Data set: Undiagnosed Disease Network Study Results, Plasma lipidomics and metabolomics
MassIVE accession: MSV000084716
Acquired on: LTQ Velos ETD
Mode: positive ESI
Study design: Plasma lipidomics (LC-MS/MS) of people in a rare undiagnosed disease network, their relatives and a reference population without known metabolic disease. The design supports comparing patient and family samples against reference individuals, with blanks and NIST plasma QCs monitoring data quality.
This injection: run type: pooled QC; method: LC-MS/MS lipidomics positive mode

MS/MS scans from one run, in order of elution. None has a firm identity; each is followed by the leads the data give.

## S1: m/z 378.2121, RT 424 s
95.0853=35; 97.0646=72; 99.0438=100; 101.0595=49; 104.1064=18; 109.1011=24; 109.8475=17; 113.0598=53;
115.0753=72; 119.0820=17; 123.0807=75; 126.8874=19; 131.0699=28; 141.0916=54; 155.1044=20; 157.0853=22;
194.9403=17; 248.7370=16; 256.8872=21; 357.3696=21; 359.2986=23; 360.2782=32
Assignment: Ion formula probably C17H32NO8+. A better scan would help confirm this.
Peak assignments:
- 157.0853 C8H13O3+
- 141.0916 C8H13O2+
- 131.0699 C6H11O3+
- 123.0807 C8H11O+
- 115.0753 C6H11O2+
- 113.0598 C6H9O2+
- 109.1011 C8H13+
- 104.1064 C5H14NO+
- 101.0595 C5H9O2+
- 99.0438 C5H7O2+
- 97.0646 C6H9O+
- 95.0853 C7H11+

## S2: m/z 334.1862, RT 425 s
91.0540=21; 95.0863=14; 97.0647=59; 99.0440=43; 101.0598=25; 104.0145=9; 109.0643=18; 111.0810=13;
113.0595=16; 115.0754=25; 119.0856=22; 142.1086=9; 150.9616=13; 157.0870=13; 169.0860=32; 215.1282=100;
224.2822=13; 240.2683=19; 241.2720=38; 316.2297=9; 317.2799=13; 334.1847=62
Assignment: C15H28NO7+; most likely C15H24O7 as [M+NH4]+. No structure assigned. A better scan would help confirm this.
Peak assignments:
- 334.1847 C15H28NO7+ (precursor)
- 215.1282 C11H19O4+
- 169.0860 C9H13O3+
- 119.0856 C9H11+
- 115.0754 C6H11O2+
- 113.0595 C6H9O2+
- 111.0810 C7H11O+
- 109.0643 C7H9O+
- 101.0598 C5H9O2+
- 99.0440 C5H7O2+
- 97.0647 C6H9O+
- 95.0863 C7H11+
- 91.0540 C7H7+

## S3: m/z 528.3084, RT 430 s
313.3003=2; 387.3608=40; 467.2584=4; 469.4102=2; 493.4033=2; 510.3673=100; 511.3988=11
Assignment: Composition C27H47NO7P+; not identified further. A better scan would help confirm this. Some main peaks are unassigned, so the spectrum may be mixed.
